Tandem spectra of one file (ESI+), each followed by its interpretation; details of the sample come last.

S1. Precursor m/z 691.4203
mass=257.151, height=10000 "C15H22NaO2+"; mass=357.204, height=7446 "C20H30NaO4+"; mass=258.155, height=2043; mass=123.041, height=1100 "C5H8NaO2+"; mass=358.206, height=823;
mass=217.161, height=545; mass=341.250, height=491; mass=275.163, height=454 "C17H23O3+"; mass=359.211, height=407; mass=235.155, height=402 "C11H23O5+";
mass=147.117, height=372; mass=329.212, height=360; mass=358.174, height=345; mass=175.150, height=340; mass=117.070, height=335;
mass=353.210, height=325; mass=279.040, height=293; mass=109.063, height=281
Call: Best ion formula, uncertain: C40H60NaO8+. Likely class: Prenol lipids. RT 7.2 min.

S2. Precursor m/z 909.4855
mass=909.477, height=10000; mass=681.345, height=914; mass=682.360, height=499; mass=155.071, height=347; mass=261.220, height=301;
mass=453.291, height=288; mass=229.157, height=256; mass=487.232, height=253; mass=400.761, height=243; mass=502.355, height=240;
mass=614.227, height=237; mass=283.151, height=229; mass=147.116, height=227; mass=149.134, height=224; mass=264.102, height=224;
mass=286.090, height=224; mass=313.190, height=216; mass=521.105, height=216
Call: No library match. Formula: undetermined. Low-mass fragments fit 155.071 C8H11O3+, 147.116 C11H15+. RT 7.2 min.

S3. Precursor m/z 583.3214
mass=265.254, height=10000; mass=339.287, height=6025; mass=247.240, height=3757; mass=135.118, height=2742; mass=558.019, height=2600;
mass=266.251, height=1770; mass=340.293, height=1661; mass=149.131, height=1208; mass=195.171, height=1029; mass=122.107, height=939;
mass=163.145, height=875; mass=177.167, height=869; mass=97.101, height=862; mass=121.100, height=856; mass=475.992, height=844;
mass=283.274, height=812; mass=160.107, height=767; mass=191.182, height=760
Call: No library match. Formula: undetermined. Low-mass fragments fit 163.145 C7H19N2O2+, 97.101 C7H13+. RT 7.2 min.

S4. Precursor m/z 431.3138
mass=145.061, height=10000 "C5H9N2O3+"; mass=106.050, height=4014 "C3H8NO3+"; mass=280.265, height=3408 "C18H34NO+"; mass=251.234, height=2218; mass=116.032, height=1943;
mass=163.071, height=1735 "C5H11N2O4+"; mass=233.227, height=1580 "C17H29+"; mass=149.095, height=1351; mass=135.117, height=1060 "C10H15+"; mass=121.102, height=1014 "C9H13+";
mass=88.040, height=890 "C3H6NO2+"; mass=97.102, height=886 "C7H13+"; mass=177.162, height=840; mass=189.127, height=840 "C13H17O+"; mass=298.270, height=767;
mass=149.134, height=733; mass=147.117, height=689 "C11H15+"; mass=109.101, height=681 "C8H13+"
Call: [M+H]+ of C22H42N2O6; a weak lead is N-3-hydroxy-13-methyl-hexadecanoyl glycyl-serine, CC(C)CCCCCCCCCCCC(O)CC(=O)NCC(=O)NC(CO)C(=O)O or something close to it. Likely class: Carboxylic acids and derivatives. RT 7.2 min.
Ranked candidates for C22H42N2O6 [M+H]+: N-3-hydroxy-13-methyl-hexadecanoyl glycyl-serine, CC(C)CCCCCCCCCCCC(O)CC(=O)NCC(=O)NC(CO)C(=O)O 62% | CCCCCCCCCCCCCCC(O)CC(=O)NCC(=O)NC(CO)C(=O)O (in silico) 4% | other 34%

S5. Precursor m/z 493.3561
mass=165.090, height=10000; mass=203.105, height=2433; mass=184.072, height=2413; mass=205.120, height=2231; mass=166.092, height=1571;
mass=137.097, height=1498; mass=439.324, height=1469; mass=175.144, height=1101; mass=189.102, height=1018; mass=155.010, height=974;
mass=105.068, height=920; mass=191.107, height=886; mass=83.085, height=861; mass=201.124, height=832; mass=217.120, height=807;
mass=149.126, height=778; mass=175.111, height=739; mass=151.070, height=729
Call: Best ion formula, uncertain: C29H49O6+. This ion alone may not settle the call. RT 7.3 min.

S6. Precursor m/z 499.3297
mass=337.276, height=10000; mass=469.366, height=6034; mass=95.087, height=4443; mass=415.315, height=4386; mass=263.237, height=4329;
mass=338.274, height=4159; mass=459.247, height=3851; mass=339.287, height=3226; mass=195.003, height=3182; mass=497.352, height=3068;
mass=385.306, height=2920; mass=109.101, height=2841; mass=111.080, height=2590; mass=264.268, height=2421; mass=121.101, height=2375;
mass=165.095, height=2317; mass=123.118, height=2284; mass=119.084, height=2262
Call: Best ion formula, uncertain: C27H47O8+. RT 7.3 min.

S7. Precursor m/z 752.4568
mass=308.090, height=10000 "C15H16O7+•"; mass=179.048, height=5854; mass=165.090, height=4246; mass=162.021, height=2979; mass=233.058, height=2031;
mass=309.093, height=1512; mass=245.055, height=625 "C12H9N2O4+"; mass=291.061, height=607 "C13H11N2O6+"; mass=180.052, height=572; mass=166.094, height=528;
mass=427.357, height=526 "C29H47O2+"; mass=310.102, height=460 "C17H16N3OS+"; mass=426.349, height=333; mass=191.103, height=318; mass=339.285, height=268;
mass=574.438, height=260; mass=428.363, height=254; mass=181.046, height=251
Call: Likely formula C39H65N3O9S ([M+H]+, ion C39H66N3O9S+). RT 7.3 min.

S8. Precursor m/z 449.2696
mass=337.271, height=10000; mass=112.999, height=4021 "CH6O4P+"; mass=169.026, height=2228 "C4H10O5P+"; mass=338.281, height=1707; mass=95.086, height=1569 "C7H11+";
mass=263.236, height=1038 "C18H31O+"; mass=109.100, height=761; mass=147.115, height=757; mass=93.072, height=703; mass=107.085, height=616 "C8H11+";
mass=187.036, height=529 "C4H12O6P+"; mass=81.070, height=490 "C6H9+"; mass=121.103, height=431; mass=123.114, height=417; mass=119.086, height=408 "C9H11+";
mass=135.115, height=397; mass=175.145, height=394; mass=109.066, height=376
Call: Composition C22H42O7P+; not identified further. Likely class: Glycerophospholipids. RT 7.3 min.

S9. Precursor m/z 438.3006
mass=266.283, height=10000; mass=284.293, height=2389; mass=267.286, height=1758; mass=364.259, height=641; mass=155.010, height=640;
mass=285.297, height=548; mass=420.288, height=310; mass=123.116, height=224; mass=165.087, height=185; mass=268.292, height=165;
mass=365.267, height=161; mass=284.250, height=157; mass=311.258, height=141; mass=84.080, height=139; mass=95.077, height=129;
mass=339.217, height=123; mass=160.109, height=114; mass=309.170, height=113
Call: Composition C21H45NO6P+; not identified further. RT 7.4 min.

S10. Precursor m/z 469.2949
mass=155.010, height=10000 "C3H8O5P+"; mass=98.984, height=3086 "H4O4P+"; mass=337.275, height=1653 "C21H37O3+"; mass=189.163, height=1237; mass=149.094, height=1054;
mass=187.146, height=1031; mass=107.084, height=883; mass=201.164, height=855 "C15H21+"; mass=134.980, height=806; mass=175.147, height=750;
mass=205.155, height=701; mass=193.159, height=649 "C13H21O+"; mass=177.164, height=648 "C13H21+"; mass=149.131, height=640; mass=109.102, height=608 "C8H13+";
mass=173.130, height=591; mass=173.021, height=587 "C3H10O6P+"; mass=147.118, height=576
Call: Likely formula C22H45O8P ([M+H]+, ion C22H46O8P+). RT 7.4 min.

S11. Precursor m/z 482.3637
mass=104.107, height=10000 "C5H14NO+"; mass=184.073, height=9390 "C5H15NO4P+"; mass=482.357, height=3501 "C24H53NO6P+ precursor"; mass=165.090, height=3481; mass=125.002, height=2510;
mass=149.099, height=1650; mass=86.096, height=1392 "C5H12N+"; mass=185.078, height=1082; mass=205.121, height=886; mass=187.154, height=804;
mass=203.108, height=627 "C13H15O2+"; mass=339.290, height=592 "C21H39O3+"; mass=107.084, height=537; mass=393.314, height=529 "C21H46O4P+ (loss of C3H7NO2)"; mass=466.399, height=494;
mass=175.121, height=479; mass=95.085, height=455 "C7H11+"; mass=166.059, height=443
Call: Probably LPC O-16:0, C24H52NO6P, as [M+H]+. RT 7.4 min.

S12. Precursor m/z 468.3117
mass=327.287, height=10000; mass=155.010, height=9897 "C3H8O5P+"; mass=149.096, height=4895 "C10H13O+"; mass=98.984, height=2629 "H4O4P+"; mass=328.292, height=2228;
mass=189.126, height=2053; mass=296.295, height=1783 "C19H38NO+"; mass=337.273, height=1354 "C21H37O3+"; mass=173.018, height=800; mass=109.100, height=700 "C8H13+";
mass=134.984, height=615 "C3H4O4P+"; mass=219.178, height=590; mass=147.116, height=576; mass=161.132, height=572 "C12H17+"; mass=203.140, height=561;
mass=119.083, height=540; mass=150.100, height=533; mass=135.117, height=504 "C10H15+"
Call: Composition C22H47NO7P+; not identified further. Likely class: Glycerophospholipids. A better scan would help confirm this. RT 7.4 min.

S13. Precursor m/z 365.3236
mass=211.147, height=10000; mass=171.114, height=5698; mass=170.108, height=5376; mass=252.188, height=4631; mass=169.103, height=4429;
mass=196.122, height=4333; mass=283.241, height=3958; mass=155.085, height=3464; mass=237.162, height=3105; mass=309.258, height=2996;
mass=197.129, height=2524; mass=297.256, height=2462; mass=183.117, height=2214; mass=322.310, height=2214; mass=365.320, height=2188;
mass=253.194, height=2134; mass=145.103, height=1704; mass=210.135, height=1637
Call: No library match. Formula: undetermined. Neutral losses: C4H8 to 309.258. RT 7.5 min.

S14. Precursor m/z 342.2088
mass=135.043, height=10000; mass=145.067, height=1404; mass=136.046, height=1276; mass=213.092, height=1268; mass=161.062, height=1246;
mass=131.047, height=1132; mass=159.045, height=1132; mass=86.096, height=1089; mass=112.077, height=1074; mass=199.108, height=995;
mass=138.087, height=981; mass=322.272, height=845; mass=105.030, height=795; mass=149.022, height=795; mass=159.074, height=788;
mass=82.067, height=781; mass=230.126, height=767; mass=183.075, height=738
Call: Composition C21H28NO3+; not identified further. Much of the strong signal is not assigned to this ion. RT 7.5 min.

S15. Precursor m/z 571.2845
mass=486.189, height=10000; mass=192.101, height=5137 "C11H14NO2+"; mass=201.056, height=5103 "C12H9O3+"; mass=338.137, height=4983; mass=373.105, height=4902;
mass=310.143, height=4004 "C16H22O6+•"; mass=487.193, height=3662; mass=112.076, height=3313 "C6H10NO+"; mass=336.158, height=3215 "C18H24O6+•"; mass=458.196, height=3213 "C28H28NO5+";
mass=345.112, height=2739 "C22H17O4+"; mass=225.054, height=2695; mass=401.102, height=2432 "C24H17O6+"; mass=319.096, height=1709 "C20H15O4+"; mass=255.066, height=1667 "C15H11O4+";
mass=339.139, height=1315; mass=311.146, height=1296; mass=459.197, height=1270
Call: Composition C34H39N2O6+; not identified further. Likely class: Benzodioxoles. RT 7.5 min.

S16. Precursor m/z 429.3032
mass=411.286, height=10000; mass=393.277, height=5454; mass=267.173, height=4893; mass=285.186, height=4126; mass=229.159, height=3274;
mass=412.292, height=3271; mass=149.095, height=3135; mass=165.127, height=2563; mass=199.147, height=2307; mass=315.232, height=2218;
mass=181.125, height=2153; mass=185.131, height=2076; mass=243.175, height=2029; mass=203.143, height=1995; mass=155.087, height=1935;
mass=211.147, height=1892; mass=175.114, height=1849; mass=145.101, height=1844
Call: Best ion formula, uncertain: C27H41O4+. A better scan would help confirm this. RT 7.5 min.

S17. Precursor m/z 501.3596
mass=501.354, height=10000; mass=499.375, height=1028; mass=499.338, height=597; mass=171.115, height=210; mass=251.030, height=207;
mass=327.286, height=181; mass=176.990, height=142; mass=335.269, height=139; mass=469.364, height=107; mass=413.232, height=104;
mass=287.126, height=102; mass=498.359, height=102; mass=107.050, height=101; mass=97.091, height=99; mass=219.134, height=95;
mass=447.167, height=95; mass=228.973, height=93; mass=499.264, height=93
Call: Best ion formula, uncertain: C29H50NaO5+. This ion alone may not settle the call. RT 7.6 min.

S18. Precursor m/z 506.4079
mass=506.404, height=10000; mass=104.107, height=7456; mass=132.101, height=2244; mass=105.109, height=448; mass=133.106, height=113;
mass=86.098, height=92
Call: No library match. Tentative formulas, best first: C27H56NO7+ 0.68. Low-mass fragments fit 104.107 C5H14NO+. Often a marker: 104.107 (choline); isomers are possible. RT 7.6 min.

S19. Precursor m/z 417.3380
mass=137.060, height=10000 "C8H9O2+"; mass=177.090, height=5288; mass=191.106, height=2937 "C12H15O2+"; mass=151.073, height=1521; mass=137.028, height=1465;
mass=163.075, height=1449 "C10H11O2+"; mass=95.087, height=1170; mass=173.135, height=969; mass=138.062, height=958; mass=327.181, height=947;
mass=161.129, height=880; mass=159.114, height=869; mass=211.062, height=858; mass=189.087, height=853; mass=145.104, height=841;
mass=247.088, height=825; mass=151.148, height=769 "C11H19+"; mass=135.078, height=763
Call: Composition C27H45O3+; not identified further. A better scan would help confirm this. RT 7.6 min.

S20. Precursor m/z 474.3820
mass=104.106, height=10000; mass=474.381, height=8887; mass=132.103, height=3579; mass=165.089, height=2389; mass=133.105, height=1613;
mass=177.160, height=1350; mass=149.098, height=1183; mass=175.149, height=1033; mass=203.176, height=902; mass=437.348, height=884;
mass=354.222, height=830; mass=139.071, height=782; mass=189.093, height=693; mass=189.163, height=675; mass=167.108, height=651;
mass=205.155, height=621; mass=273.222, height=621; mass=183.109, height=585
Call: Best ion formula, uncertain: C26H52NO6+. A better scan would help confirm this. RT 7.7 min.

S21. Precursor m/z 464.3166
mass=292.299, height=10000 "C20H38N+"; mass=310.309, height=3044; mass=293.302, height=2734; mass=464.314, height=809 "C23H47NO6P+ precursor"; mass=155.012, height=698;
mass=390.269, height=626; mass=311.312, height=522; mass=149.094, height=425; mass=446.303, height=417 "C23H45NO5P+ (loss of H2O)"; mass=98.983, height=374;
mass=292.251, height=369; mass=121.102, height=277; mass=95.084, height=228; mass=447.305, height=223; mass=198.051, height=207;
mass=311.277, height=191; mass=109.099, height=182; mass=181.088, height=175
Call: Tentatively the lipid LPE O-18:2 (C23H46NO6P, [M+H]+). A better scan would help confirm this. RT 7.7 min.

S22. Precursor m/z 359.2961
mass=135.117, height=10000 "C10H15+"; mass=149.133, height=9419 "C11H17+"; mass=121.101, height=8638 "C9H13+"; mass=107.086, height=8481 "C8H11+"; mass=95.085, height=6387 "C7H11+";
mass=163.147, height=5503; mass=109.101, height=4619 "C8H13+"; mass=133.101, height=4102 "C10H13+"; mass=195.136, height=3496; mass=93.071, height=3247 "C7H9+";
mass=161.133, height=3186 "C12H17+"; mass=147.118, height=3008 "C11H15+"; mass=159.116, height=2803; mass=359.291, height=2788 "C24H39O2+ precursor"; mass=189.163, height=2257 "C14H21+";
mass=145.102, height=2098 "C11H13+"; mass=173.132, height=2087; mass=119.085, height=1997 "C9H11+"
Call: [M+H-H2O]+ of C24H40O3; a weak lead is Lithocholic acid, CC(CCC(=O)O)C1CCC2C3CCC4CC(O)CCC4(C)C3CCC12C or something close to it. Likely class: Steroids and steroid derivatives. RT 7.8 min.
Ranked candidates for C24H40O3 [M+H-H2O]+: Lithocholic acid, CC(CCC(=O)O)C1CCC2C3CCC4CC(O)CCC4(C)C3CCC12C 48% | CC(CCC(=O)O)C1CCC2C3CCC4CCCC(O)C4(C)C3CCC12C 4% | CC(CCC1CCC2C3CCC4CC(O)CCC4(C)C3CCC12C)C(=O)O 3% | other 45%

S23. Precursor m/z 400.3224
mass=135.116, height=10000 "C10H15+"; mass=149.132, height=7910 "C11H17+"; mass=107.086, height=5742 "C8H11+"; mass=163.147, height=4939; mass=359.294, height=4905 "C24H39O2+ (loss of C2H3N)";
mass=121.101, height=4580 "C9H13+"; mass=323.272, height=3894; mass=249.185, height=3528 "C16H25O2+"; mass=109.100, height=3506; mass=95.086, height=3503 "C7H11+";
mass=189.162, height=3013; mass=147.116, height=2903 "C11H15+"; mass=123.116, height=2783 "C9H15+"; mass=161.133, height=2734 "C12H17+"; mass=203.179, height=2722 "C15H23+";
mass=177.161, height=2522; mass=133.101, height=2410 "C10H13+"; mass=159.118, height=2251 "C12H15+"
Call: Composition C26H42NO2+; not identified further. Likely class: Steroids and steroid derivatives. A better scan would help confirm this. RT 7.8 min.

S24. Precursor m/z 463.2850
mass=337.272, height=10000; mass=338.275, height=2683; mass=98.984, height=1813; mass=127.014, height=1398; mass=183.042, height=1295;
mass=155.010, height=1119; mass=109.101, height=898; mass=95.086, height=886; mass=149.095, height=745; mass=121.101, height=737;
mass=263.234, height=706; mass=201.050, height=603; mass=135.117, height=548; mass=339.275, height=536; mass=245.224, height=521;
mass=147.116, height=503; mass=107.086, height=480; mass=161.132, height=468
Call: Best ion formula, uncertain: C23H44O7P+. This ion alone may not settle the call. RT 7.8 min.

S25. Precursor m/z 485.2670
mass=148.997, height=10000 "C2H7NaO4P+"; mass=337.270, height=6680 "C19H38NaO3+"; mass=485.261, height=3252 "C23H43NaO7P+ precursor"; mass=338.277, height=1995; mass=95.085, height=1167 "C7H11+";
mass=105.069, height=854; mass=161.132, height=843 "C12H17+"; mass=263.229, height=839; mass=109.102, height=742 "C8H13+"; mass=133.101, height=727 "C10H13+";
mass=81.072, height=723; mass=223.035, height=690 "C5H13NaO6P+"; mass=147.119, height=679; mass=97.065, height=619 "C6H9O+"; mass=135.119, height=608;
mass=359.252, height=589; mass=339.278, height=570; mass=175.148, height=541 "C13H19+"
Call: [M+Na]+ of C23H43O7P; a weak lead is CCCCCC=CCC=CCCCCCCCC(=O)OCC(O)COP(=O)(O)OCC or something close to it. Likely class: Glycerophospholipids. RT 7.8 min.
Ranked candidates for C23H43O7P [M+Na]+: CCCCCC=CCC=CCCCCCCCC(=O)OCC(O)COP(=O)(O)OCC 18% | CCCCCC=CCC=CCCCCCCCC(=O)OCC(O)COP(=O)(OC)OC (in silico) 7% | other 75%

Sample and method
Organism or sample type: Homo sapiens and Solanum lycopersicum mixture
MS platform: maXis
This injection: material: mixture of human serum (NIST SRM 1950), human fecal extracts and tomato seedling extract; extract: 70/30 methanol/water, SPE Oasis HLB; serum percent: 0
Project: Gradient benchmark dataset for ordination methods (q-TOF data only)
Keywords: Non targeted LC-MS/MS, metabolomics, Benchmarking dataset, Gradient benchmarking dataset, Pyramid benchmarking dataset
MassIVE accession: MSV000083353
